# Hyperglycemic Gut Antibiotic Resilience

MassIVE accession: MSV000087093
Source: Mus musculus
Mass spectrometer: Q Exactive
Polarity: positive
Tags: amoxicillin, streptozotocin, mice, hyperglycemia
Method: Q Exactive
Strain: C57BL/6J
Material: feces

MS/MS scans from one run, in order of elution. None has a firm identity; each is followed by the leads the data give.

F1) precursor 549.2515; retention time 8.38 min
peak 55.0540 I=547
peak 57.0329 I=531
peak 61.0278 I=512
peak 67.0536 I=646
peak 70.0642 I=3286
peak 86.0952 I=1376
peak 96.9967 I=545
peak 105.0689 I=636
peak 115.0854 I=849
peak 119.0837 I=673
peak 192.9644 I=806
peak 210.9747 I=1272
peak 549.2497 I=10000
By mass alone: 67.0536 C5H7+, 61.0278 C2H5O2+, 57.0329 C3H5O+, 55.0540 C4H7+.

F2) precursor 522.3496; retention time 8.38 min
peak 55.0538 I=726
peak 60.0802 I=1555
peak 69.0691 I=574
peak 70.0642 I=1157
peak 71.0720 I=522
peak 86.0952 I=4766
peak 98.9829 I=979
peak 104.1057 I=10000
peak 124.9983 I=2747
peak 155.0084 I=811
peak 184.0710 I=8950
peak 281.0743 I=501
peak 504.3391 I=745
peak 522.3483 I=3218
By mass alone: 60.0802 C3H10N+, 55.0538 C4H7+.

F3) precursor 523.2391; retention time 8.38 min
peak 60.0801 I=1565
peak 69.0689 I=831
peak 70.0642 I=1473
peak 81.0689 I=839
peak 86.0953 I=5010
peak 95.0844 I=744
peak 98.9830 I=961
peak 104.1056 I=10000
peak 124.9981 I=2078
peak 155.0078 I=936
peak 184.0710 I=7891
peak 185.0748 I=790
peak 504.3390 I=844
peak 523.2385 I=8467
By mass alone: 60.0801 C3H10N+.

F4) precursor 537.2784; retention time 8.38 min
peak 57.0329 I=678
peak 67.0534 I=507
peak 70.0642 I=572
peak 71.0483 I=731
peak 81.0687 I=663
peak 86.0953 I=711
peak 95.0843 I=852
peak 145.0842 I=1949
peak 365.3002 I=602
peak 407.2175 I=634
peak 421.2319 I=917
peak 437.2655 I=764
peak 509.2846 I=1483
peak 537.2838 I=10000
By mass alone: 57.0329 C3H5O+.

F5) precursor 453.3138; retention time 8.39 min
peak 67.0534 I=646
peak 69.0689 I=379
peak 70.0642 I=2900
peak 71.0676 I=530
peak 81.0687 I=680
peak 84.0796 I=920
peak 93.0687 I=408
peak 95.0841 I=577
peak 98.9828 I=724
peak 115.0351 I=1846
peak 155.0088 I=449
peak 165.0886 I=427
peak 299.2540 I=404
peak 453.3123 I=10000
No confident match or formula.

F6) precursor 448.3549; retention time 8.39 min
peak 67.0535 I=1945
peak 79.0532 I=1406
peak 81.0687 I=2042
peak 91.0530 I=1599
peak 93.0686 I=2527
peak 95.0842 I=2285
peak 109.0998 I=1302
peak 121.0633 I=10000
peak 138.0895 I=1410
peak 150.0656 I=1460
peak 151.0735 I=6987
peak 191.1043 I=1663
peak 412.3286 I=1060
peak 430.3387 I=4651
Unknown.

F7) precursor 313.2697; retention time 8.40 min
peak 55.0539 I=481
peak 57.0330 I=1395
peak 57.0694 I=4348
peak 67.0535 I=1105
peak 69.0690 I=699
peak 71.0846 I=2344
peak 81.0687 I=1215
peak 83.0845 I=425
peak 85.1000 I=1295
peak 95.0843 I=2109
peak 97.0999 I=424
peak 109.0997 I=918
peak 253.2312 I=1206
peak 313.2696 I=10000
By mass alone: 57.0694 C4H9+, 57.0330 C3H5O+, 55.0539 C4H7+.

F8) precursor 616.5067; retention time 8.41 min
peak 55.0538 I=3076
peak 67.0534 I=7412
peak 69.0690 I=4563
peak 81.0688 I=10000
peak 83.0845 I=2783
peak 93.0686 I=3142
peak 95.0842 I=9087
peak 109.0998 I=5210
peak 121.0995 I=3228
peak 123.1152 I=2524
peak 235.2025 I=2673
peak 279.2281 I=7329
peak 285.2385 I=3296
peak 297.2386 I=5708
By mass alone: 55.0538 C4H7+.

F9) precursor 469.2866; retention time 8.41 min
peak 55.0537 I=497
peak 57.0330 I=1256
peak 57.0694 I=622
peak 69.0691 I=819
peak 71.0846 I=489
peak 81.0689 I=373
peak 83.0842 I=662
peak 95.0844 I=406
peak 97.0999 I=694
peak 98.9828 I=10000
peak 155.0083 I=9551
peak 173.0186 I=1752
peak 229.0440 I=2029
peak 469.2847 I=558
By mass alone: 57.0694 C4H9+, 57.0330 C3H5O+.

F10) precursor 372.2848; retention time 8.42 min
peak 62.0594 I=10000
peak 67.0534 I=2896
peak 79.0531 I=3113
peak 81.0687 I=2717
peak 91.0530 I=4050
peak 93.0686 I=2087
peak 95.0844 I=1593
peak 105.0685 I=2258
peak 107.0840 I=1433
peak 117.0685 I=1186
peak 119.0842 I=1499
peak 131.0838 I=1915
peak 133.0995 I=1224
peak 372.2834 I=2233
By mass alone: 62.0594 C2H8NO+.

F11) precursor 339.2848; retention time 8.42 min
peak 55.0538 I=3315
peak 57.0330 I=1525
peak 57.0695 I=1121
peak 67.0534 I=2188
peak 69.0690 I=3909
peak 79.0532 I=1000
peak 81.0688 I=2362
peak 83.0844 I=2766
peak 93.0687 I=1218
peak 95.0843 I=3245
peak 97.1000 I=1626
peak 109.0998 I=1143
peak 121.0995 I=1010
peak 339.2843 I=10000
By mass alone: 57.0695 C4H9+, 57.0330 C3H5O+, 55.0538 C4H7+.

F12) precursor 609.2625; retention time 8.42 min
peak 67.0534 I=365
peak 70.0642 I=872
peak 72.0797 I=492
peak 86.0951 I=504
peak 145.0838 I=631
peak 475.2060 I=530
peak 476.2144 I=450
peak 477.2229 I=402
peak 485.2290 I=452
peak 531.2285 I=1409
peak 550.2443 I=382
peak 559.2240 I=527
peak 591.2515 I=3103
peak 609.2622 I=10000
Neutral losses: H2O to 591.2515.

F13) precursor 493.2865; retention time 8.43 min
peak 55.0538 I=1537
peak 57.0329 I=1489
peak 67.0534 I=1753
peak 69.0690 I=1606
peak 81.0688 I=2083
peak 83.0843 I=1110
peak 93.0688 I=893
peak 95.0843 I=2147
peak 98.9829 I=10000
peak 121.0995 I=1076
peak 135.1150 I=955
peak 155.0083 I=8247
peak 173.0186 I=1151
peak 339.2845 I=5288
By mass alone: 57.0329 C3H5O+, 55.0538 C4H7+.

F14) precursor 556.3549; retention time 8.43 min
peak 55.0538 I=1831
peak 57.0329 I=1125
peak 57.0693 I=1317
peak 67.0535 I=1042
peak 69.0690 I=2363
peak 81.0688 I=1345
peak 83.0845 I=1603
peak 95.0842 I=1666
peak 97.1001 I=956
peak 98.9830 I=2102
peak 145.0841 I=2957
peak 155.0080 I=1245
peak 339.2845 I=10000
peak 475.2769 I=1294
By mass alone: 57.0693 C4H9+, 57.0329 C3H5O+, 55.0538 C4H7+.

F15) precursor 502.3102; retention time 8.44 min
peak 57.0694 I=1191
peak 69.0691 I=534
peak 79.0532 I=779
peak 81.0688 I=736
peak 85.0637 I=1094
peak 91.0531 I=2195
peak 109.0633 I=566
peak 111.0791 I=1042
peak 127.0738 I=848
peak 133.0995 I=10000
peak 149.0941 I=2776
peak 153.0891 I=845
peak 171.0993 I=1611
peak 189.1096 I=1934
By mass alone: 57.0694 C4H9+.

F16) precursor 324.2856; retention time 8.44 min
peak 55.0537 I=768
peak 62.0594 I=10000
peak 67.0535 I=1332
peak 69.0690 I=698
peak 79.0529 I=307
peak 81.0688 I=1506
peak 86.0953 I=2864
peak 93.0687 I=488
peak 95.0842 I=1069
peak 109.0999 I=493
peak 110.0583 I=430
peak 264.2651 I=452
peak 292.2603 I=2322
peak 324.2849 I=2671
By mass alone: 62.0594 C2H8NO+, 55.0537 C4H7+.

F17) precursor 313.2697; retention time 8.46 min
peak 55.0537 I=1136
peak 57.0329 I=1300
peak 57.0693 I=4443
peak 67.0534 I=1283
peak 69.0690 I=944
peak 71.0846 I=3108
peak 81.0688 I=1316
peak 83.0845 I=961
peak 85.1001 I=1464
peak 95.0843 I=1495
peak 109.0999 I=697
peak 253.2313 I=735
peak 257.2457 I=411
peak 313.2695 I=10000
By mass alone: 57.0693 C4H9+, 57.0329 C3H5O+, 55.0537 C4H7+.

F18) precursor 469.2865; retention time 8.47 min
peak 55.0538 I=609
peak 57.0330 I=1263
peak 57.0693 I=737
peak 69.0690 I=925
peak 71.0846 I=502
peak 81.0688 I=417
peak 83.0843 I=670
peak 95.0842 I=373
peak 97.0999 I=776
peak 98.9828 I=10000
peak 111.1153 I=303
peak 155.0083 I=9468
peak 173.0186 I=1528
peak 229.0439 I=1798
By mass alone: 57.0693 C4H9+, 57.0330 C3H5O+, 55.0538 C4H7+.

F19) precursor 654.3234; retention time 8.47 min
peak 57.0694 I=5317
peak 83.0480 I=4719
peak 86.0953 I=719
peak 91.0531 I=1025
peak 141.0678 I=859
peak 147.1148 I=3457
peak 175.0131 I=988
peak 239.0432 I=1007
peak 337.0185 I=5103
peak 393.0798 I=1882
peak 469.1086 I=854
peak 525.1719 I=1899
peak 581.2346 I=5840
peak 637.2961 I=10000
Neutral losses: NH3 to 637.2961. By mass alone: 57.0694 C4H9+.

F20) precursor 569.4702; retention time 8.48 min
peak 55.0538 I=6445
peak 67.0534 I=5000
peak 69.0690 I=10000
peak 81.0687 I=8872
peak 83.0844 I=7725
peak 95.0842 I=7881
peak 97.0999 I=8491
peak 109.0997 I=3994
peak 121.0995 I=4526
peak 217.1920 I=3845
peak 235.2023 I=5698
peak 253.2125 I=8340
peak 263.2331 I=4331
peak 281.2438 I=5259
By mass alone: 55.0538 C4H7+.

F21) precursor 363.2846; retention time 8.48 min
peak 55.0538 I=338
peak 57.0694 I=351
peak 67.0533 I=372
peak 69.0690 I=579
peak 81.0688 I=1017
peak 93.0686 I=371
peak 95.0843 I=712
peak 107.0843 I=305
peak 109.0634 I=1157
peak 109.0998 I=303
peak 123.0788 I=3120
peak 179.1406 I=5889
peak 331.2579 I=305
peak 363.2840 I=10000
By mass alone: 57.0694 C4H9+, 55.0538 C4H7+.

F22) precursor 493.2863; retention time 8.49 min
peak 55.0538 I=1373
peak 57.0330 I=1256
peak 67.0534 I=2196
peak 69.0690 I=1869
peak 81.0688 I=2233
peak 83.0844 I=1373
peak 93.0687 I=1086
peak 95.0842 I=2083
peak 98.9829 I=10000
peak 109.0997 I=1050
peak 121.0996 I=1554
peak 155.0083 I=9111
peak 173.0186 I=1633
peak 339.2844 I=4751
By mass alone: 57.0330 C3H5O+, 55.0538 C4H7+.

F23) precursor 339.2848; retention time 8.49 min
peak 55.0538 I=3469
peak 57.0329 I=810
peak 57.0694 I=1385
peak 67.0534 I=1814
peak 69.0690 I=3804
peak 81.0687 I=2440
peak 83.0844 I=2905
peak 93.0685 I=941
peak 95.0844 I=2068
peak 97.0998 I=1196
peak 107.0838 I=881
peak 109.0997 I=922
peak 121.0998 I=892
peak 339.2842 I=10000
By mass alone: 57.0694 C4H9+, 57.0329 C3H5O+, 55.0538 C4H7+.

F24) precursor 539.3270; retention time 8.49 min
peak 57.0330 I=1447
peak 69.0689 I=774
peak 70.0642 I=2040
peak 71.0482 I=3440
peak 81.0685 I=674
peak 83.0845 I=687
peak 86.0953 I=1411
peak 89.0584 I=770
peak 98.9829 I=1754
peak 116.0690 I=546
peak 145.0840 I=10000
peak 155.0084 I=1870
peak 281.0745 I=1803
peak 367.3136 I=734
By mass alone: 57.0330 C3H5O+.

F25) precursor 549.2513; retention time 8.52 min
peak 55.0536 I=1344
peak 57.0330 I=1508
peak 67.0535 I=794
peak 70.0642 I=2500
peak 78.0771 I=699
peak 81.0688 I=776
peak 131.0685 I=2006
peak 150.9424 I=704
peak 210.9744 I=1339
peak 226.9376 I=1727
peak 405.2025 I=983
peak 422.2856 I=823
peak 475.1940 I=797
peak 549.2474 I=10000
By mass alone: 57.0330 C3H5O+, 55.0536 C4H7+.

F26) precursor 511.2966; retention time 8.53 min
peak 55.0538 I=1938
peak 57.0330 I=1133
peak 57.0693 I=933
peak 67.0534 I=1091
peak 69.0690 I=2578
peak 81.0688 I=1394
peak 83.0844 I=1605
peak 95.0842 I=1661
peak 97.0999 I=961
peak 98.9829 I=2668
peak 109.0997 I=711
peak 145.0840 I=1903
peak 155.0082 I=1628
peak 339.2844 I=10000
By mass alone: 57.0693 C4H9+, 57.0330 C3H5O+, 55.0538 C4H7+.

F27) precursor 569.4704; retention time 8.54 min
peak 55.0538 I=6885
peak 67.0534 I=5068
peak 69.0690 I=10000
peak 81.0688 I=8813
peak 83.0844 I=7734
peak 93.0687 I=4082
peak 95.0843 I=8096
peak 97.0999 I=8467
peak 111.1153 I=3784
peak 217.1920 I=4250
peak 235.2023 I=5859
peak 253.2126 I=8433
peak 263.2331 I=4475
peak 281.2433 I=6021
By mass alone: 55.0538 C4H7+.

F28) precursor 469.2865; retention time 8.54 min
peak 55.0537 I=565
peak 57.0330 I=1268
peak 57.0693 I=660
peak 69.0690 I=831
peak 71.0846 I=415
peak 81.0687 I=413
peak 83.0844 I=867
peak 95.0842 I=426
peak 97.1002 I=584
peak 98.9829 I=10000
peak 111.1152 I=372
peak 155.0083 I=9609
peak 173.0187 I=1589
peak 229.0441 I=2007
By mass alone: 57.0693 C4H9+, 57.0330 C3H5O+, 55.0537 C4H7+.

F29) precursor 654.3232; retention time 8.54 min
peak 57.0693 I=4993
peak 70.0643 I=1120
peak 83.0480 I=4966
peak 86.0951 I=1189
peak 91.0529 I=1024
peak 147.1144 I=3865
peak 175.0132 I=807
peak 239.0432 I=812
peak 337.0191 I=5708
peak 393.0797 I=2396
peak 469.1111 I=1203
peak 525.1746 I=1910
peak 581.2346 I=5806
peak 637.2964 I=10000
Neutral losses: NH3 to 637.2964. By mass alone: 57.0693 C4H9+.
